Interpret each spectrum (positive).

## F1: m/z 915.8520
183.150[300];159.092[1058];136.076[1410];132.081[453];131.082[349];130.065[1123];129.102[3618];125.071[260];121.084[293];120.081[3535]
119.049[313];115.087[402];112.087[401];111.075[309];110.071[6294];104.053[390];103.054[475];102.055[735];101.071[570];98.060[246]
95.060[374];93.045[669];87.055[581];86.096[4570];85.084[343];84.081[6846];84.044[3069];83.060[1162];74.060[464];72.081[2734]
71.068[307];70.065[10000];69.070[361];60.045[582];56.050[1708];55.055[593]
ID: Low-mass fragments fit 159.092 C10H11N2+, 130.065 C9H8N+, 110.071 C5H8N3+, 102.055 C4H8NO2+, 101.071 C4H9N2O+, 93.045 C5H5N2+, 87.055 C3H7N2O+, 86.096 C5H12N+, 84.081 C5H10N+, 84.044 C4H6NO+, 83.060 C4H7N2+, 72.081 C4H10N+, 70.065 C4H8N+, 60.045 C2H6NO+, 56.050 C3H6N+, 55.055 C4H7+. Possible markers: 110.071 (histidine immonium), 86.096 (leucine or isoleucine immonium), 84.081 (lysine or pipecolate immonium). RT 288 s.

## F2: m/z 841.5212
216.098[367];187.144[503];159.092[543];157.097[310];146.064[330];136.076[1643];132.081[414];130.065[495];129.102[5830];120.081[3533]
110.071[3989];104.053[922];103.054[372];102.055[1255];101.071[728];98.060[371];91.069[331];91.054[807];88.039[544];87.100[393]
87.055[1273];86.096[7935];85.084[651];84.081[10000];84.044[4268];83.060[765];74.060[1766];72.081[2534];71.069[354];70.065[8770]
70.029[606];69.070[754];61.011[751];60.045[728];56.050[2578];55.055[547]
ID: Low-mass fragments fit 159.092 C10H11N2+, 110.071 C5H8N3+, 102.055 C4H8NO2+, 101.071 C4H9N2O+, 91.054 C7H7+, 88.039 C3H6NO2+, 87.055 C3H7N2O+, 86.096 C5H12N+, 84.081 C5H10N+, 84.044 C4H6NO+, 83.060 C4H7N2+, 74.060 C3H8NO+, 72.081 C4H10N+, 70.065 C4H8N+, 70.029 C3H4NO+, 69.070 C5H9+, 60.045 C2H6NO+, 56.050 C3H6N+, 55.055 C4H7+. Possible markers: 110.071 (histidine immonium), 86.096 (leucine or isoleucine immonium), 84.081 (lysine or pipecolate immonium). RT 288 s.

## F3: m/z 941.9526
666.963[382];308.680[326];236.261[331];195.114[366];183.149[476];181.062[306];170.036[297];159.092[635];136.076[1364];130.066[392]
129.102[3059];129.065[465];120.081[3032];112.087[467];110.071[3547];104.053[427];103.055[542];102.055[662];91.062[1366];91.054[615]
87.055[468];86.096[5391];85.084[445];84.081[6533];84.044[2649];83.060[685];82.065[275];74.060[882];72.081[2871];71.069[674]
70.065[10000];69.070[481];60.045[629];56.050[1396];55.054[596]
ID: Low-mass fragments fit 159.092 C10H11N2+, 110.071 C5H8N3+, 103.055 C8H7+, 102.055 C4H8NO2+, 91.054 C7H7+, 86.096 C5H12N+, 84.081 C5H10N+, 84.044 C4H6NO+, 83.060 C4H7N2+, 74.060 C3H8NO+, 72.081 C4H10N+, 70.065 C4H8N+, 60.045 C2H6NO+, 56.050 C3H6N+, 55.054 C4H7+. Possible markers: 110.071 (histidine immonium), 86.096 (leucine or isoleucine immonium), 84.081 (lysine or pipecolate immonium). RT 288 s.

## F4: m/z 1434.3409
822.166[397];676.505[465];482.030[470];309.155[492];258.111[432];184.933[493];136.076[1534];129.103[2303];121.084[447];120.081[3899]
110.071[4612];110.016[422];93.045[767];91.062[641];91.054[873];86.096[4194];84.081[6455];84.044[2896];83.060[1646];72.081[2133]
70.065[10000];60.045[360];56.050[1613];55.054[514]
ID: Low-mass fragments fit 110.071 C5H8N3+, 93.045 C5H5N2+, 91.054 C7H7+, 86.096 C5H12N+, 84.081 C5H10N+, 84.044 C4H6NO+, 83.060 C4H7N2+, 72.081 C4H10N+, 70.065 C4H8N+, 56.050 C3H6N+, 55.054 C4H7+. Possible markers: 110.071 (histidine immonium), 86.096 (leucine or isoleucine immonium), 84.081 (lysine or pipecolate immonium). RT 288 s.

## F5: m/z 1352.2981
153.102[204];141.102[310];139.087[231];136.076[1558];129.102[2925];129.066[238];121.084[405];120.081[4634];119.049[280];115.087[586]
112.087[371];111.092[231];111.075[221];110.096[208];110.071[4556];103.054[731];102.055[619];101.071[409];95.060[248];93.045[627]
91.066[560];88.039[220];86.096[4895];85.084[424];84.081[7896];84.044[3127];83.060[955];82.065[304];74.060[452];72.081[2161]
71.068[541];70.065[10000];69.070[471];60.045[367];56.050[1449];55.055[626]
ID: Low-mass fragments fit 115.087 C5H11N2O+, 110.071 C5H8N3+, 103.054 C8H7+, 102.055 C4H8NO2+, 93.045 C5H5N2+, 86.096 C5H12N+, 84.081 C5H10N+, 84.044 C4H6NO+, 83.060 C4H7N2+, 72.081 C4H10N+, 70.065 C4H8N+, 56.050 C3H6N+, 55.055 C4H7+. Possible markers: 110.071 (histidine immonium), 86.096 (leucine or isoleucine immonium), 84.081 (lysine or pipecolate immonium). RT 289 s.

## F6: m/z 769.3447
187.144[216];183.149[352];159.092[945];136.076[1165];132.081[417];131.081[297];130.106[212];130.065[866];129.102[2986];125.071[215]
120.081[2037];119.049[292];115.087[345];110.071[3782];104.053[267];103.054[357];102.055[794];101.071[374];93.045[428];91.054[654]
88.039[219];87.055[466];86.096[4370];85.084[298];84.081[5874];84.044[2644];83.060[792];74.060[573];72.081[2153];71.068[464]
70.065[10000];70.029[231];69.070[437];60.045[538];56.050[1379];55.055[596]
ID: Low-mass fragments fit 159.092 C10H11N2+, 130.065 C9H8N+, 110.071 C5H8N3+, 102.055 C4H8NO2+, 91.054 C7H7+, 86.096 C5H12N+, 84.081 C5H10N+, 84.044 C4H6NO+, 83.060 C4H7N2+, 74.060 C3H8NO+, 72.081 C4H10N+, 70.065 C4H8N+, 60.045 C2H6NO+, 56.050 C3H6N+, 55.055 C4H7+. Possible markers: 110.071 (histidine immonium), 86.096 (leucine or isoleucine immonium), 84.081 (lysine or pipecolate immonium). RT 289 s.

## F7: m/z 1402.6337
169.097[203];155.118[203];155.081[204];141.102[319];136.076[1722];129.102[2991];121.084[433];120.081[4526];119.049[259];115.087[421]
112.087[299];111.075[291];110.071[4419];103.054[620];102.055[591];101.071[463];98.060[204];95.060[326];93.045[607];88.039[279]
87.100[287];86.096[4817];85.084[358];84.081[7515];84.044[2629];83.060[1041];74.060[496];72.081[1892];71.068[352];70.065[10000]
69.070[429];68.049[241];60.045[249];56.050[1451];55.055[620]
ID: Low-mass fragments fit 110.071 C5H8N3+, 103.054 C8H7+, 102.055 C4H8NO2+, 93.045 C5H5N2+, 86.096 C5H12N+, 84.081 C5H10N+, 84.044 C4H6NO+, 83.060 C4H7N2+, 72.081 C4H10N+, 70.065 C4H8N+, 56.050 C3H6N+, 55.055 C4H7+. Possible markers: 110.071 (histidine immonium), 86.096 (leucine or isoleucine immonium), 84.081 (lysine or pipecolate immonium). RT 289 s.

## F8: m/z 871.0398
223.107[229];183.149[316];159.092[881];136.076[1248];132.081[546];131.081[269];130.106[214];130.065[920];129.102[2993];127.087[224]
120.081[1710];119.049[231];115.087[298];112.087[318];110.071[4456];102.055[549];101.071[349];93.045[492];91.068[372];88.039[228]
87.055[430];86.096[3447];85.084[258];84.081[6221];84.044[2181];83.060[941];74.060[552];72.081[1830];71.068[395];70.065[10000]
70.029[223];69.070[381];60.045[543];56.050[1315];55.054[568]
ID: Low-mass fragments fit 159.092 C10H11N2+, 132.081 C9H10N+, 130.065 C9H8N+, 110.071 C5H8N3+, 102.055 C4H8NO2+, 86.096 C5H12N+, 84.081 C5H10N+, 84.044 C4H6NO+, 83.060 C4H7N2+, 74.060 C3H8NO+, 72.081 C4H10N+, 70.065 C4H8N+, 60.045 C2H6NO+, 56.050 C3H6N+, 55.054 C4H7+. Possible markers: 110.071 (histidine immonium), 86.096 (leucine or isoleucine immonium), 84.081 (lysine or pipecolate immonium). RT 289 s.

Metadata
Species: Mus musculus
MS platform: Q Exactive
Study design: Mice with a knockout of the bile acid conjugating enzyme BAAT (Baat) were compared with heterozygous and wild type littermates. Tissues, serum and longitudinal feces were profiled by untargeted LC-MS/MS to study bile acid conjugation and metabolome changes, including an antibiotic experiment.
Material: liver
Extract: 70% methanol
Project: BAAT knockout mouse metabolome
Keywords: Mouse, bile acid, BAAT
Accession: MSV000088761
